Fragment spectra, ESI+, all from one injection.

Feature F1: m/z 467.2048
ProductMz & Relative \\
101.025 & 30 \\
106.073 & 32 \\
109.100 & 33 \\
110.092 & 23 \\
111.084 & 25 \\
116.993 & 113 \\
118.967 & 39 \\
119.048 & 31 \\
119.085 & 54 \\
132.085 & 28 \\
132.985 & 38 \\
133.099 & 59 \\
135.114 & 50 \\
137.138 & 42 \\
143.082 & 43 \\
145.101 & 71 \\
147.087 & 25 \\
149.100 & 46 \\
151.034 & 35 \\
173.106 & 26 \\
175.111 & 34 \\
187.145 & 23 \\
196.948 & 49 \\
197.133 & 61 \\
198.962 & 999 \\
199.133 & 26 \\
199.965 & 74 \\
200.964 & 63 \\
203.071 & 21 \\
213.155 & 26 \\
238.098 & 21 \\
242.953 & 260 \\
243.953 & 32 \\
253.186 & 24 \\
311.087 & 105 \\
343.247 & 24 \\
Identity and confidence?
Best ion formula, uncertain: C25H32NaO7+. This ion alone may not settle the call. Some main peaks are unassigned, so the spectrum may be mixed. It comes off at 34.8 min.

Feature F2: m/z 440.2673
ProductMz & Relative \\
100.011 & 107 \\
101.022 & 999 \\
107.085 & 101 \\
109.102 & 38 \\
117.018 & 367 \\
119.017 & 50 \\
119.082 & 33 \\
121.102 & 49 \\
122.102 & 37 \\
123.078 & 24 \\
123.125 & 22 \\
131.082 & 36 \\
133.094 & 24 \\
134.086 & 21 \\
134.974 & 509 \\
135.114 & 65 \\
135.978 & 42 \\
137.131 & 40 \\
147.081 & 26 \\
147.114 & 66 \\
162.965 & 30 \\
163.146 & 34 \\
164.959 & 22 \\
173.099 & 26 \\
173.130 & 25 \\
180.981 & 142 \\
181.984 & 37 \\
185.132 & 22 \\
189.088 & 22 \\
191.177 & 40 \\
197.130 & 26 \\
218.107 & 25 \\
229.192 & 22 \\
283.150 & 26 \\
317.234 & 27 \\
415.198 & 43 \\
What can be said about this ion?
[M+NH4]+ of C20H38O7S; best candidate, uncertain: Docusate, CCCCC(CC)COC(=O)CC(C(=O)OCC(CC)CCCC)S(=O)(=O)O. Confidence 0.61. It comes off at 34.9 min.
Possible structures for C20H38O7S [M+NH4]+ (probability): 0.61 Docusate, CCCCC(CC)COC(=O)CC(C(=O)OCC(CC)CCCC)S(=O)(=O)O | 0.39 not listed

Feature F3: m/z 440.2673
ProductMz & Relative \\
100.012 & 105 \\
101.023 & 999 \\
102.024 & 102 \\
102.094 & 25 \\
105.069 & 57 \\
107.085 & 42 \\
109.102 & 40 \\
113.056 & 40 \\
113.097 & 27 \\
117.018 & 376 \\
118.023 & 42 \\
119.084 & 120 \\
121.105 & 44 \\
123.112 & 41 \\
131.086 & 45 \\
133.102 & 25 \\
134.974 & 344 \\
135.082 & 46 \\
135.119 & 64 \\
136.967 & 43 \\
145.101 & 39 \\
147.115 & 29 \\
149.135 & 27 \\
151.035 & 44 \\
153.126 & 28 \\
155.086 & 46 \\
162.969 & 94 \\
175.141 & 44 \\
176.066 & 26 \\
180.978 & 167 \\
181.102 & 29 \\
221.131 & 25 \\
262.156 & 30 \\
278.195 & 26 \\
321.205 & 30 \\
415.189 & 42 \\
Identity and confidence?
[M+NH4]+ of C20H38O7S; best candidate, uncertain: Docusate, CCCCC(CC)COC(=O)CC(C(=O)OCC(CC)CCCC)S(=O)(=O)O. Confidence 0.61. It comes off at 34.9 min.
Possible structures for C20H38O7S [M+NH4]+ (probability): 0.61 Docusate, CCCCC(CC)COC(=O)CC(C(=O)OCC(CC)CCCC)S(=O)(=O)O | 0.39 not listed

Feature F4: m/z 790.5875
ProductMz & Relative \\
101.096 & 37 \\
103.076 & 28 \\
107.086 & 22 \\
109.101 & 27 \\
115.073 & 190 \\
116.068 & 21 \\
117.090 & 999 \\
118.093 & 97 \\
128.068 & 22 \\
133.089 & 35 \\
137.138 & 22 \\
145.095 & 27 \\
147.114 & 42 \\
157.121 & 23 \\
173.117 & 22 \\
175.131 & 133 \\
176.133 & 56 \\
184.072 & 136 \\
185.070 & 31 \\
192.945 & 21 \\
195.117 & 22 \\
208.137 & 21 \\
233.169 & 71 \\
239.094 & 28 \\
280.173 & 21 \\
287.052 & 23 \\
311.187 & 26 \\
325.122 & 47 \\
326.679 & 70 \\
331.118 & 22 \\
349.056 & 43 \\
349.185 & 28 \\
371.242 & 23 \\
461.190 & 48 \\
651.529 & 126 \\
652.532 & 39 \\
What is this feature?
Likely CC(O)COC(C)COC(C)COC(C)COC(C)COC(C)COC(C)COC(C)COC(C)COC(C)COC(C)COC(C)COC(C)CO (C39H80O14, [M+NH4]+). Confidence 0.71. It comes off at 35.0 min.
Possible structures for C39H80O14 [M+NH4]+ (probability): 0.71 CC(O)COC(C)COC(C)COC(C)COC(C)COC(C)COC(C)COC(C)COC(C)COC(C)COC(C)COC(C)COC(C)CO | 0.29 not listed

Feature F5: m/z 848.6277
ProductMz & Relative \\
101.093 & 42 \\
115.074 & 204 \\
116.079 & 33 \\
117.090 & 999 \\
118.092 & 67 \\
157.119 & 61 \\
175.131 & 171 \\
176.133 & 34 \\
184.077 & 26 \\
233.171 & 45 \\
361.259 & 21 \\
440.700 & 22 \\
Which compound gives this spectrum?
Likely CC(O)COC(C)COC(C)COC(C)COC(C)COC(C)COC(C)COC(C)COC(C)COC(C)COC(C)COC(C)COC(C)COC(C)CO (C42H86O15, [M+NH4]+). Likely class: Organooxygen compounds. Confidence 0.75. It comes off at 35.3 min.
Possible structures for C42H86O15 [M+NH4]+ (probability): 0.75 CC(O)COC(C)COC(C)COC(C)COC(C)COC(C)COC(C)COC(C)COC(C)COC(C)COC(C)COC(C)COC(C)COC(C)CO | 0.25 not listed

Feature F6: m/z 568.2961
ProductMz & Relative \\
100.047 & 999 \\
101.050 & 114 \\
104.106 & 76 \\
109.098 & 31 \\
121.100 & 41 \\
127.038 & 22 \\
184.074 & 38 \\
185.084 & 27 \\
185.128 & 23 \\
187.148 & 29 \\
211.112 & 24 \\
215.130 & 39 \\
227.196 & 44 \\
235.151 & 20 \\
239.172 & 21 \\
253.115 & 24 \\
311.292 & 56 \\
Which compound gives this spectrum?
Best ion formula, uncertain: C25H46NO13+. The call may need more than this one scan. Some main peaks are unassigned, so the spectrum may be mixed. It comes off at 36.0 min.

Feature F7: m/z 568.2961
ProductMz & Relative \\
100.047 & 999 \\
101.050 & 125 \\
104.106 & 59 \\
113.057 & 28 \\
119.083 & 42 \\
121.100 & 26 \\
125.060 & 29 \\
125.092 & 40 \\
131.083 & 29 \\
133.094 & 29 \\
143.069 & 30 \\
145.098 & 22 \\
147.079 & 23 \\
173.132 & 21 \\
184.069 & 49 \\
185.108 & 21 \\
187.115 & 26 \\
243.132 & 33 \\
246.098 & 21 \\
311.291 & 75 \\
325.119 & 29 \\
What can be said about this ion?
Best ion formula, uncertain: C25H46NO13+. The call may need more than this one scan. Some main peaks are unassigned, so the spectrum may be mixed. It comes off at 36.0 min.

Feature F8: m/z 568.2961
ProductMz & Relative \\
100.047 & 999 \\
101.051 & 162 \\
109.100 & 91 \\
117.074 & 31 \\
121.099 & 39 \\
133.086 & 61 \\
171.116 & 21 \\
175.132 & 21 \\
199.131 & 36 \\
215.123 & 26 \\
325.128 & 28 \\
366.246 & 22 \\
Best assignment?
Best ion formula, uncertain: C25H46NO13+. The call may need more than this one scan. Some main peaks are unassigned, so the spectrum may be mixed. It comes off at 37.3 min.

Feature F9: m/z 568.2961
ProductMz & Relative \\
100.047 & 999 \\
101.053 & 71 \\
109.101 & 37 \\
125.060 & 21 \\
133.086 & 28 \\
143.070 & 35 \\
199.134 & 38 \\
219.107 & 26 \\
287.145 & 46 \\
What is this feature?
Best ion formula, uncertain: C25H46NO13+. The call may need more than this one scan. Some main peaks are unassigned, so the spectrum may be mixed. It comes off at 37.5 min.

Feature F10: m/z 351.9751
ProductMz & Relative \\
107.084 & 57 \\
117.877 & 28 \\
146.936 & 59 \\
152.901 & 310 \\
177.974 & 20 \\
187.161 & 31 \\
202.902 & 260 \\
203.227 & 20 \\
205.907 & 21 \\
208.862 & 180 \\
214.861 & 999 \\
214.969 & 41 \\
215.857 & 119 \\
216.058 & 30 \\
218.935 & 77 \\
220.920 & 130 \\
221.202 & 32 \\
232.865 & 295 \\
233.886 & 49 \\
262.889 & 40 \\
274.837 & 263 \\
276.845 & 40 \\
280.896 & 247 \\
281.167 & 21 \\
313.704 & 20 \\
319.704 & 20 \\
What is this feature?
Reads as inorganic or metal-containing ion. Confidence 0.80. It comes off at 39.0 min.

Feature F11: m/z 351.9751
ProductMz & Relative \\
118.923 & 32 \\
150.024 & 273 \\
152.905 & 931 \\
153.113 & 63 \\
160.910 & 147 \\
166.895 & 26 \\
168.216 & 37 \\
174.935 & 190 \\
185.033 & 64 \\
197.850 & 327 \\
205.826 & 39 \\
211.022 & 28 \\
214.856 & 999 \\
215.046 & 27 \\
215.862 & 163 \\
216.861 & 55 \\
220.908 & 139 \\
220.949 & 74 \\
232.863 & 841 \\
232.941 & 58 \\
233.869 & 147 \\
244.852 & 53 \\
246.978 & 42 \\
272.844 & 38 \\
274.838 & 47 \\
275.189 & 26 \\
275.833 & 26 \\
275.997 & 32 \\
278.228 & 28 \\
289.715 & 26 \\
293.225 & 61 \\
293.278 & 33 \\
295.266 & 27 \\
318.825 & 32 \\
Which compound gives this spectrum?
Reads as inorganic or metal-containing ion. Confidence 0.80. It comes off at 39.0 min.

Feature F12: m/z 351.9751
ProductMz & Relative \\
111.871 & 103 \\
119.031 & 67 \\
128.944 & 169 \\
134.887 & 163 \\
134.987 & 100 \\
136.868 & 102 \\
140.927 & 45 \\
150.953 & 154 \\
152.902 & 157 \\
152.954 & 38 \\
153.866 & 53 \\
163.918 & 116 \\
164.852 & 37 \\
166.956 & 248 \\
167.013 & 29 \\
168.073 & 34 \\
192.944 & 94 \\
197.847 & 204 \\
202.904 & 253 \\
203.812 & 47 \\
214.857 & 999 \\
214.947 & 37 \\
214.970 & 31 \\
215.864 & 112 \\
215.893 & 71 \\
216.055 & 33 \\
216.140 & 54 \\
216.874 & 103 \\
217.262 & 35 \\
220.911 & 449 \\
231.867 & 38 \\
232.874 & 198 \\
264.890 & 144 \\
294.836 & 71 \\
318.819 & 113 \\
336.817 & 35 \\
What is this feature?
Reads as inorganic or metal-containing ion. Confidence 0.65. It comes off at 39.1 min.

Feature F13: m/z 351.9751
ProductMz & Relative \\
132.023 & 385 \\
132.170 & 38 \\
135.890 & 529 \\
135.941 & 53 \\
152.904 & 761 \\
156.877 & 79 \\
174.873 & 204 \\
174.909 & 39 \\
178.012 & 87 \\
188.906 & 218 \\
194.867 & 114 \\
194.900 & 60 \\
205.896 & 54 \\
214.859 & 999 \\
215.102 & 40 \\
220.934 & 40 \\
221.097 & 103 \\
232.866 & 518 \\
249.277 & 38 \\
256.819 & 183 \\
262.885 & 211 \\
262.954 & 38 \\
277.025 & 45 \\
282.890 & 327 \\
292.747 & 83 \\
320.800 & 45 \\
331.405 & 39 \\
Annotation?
Reads as inorganic or metal-containing ion. Confidence 0.65. It comes off at 39.2 min.

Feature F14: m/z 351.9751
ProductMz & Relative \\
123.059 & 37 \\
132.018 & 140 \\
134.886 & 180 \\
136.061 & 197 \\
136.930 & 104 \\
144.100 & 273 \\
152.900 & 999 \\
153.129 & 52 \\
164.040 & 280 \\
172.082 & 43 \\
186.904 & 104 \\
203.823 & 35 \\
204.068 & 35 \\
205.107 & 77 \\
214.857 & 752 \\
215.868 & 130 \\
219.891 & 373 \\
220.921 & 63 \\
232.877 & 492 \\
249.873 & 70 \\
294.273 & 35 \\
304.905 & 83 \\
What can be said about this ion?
Reads as inorganic or metal-containing ion. Confidence 0.65. It comes off at 39.3 min.

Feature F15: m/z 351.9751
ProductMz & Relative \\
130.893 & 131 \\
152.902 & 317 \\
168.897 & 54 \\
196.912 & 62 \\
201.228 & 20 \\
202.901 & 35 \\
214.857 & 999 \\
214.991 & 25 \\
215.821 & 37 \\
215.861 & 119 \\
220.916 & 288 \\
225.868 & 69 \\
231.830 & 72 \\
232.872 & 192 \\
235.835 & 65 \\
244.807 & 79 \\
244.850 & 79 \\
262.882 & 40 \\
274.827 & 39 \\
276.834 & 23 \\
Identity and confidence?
Reads as inorganic or metal-containing ion. Confidence 0.80. It comes off at 39.3 min.

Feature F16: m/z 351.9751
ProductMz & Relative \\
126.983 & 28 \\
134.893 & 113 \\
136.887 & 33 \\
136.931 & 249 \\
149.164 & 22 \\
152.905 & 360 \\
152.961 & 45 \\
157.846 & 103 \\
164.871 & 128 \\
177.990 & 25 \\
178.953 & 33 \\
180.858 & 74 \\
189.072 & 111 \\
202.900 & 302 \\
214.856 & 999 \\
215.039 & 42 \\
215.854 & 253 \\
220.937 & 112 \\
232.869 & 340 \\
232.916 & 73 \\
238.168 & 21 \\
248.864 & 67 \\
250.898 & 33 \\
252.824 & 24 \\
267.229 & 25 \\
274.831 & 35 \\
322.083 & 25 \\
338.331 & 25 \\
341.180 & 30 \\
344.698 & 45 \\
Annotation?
Reads as inorganic or metal-containing ion. Confidence 0.65. It comes off at 39.5 min.

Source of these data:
Organism: Homo sapiens
Acquired on: 6530 QTOF
Sample metadata: time: 30 min
Data set: sildenafil human invitro metabolites as time
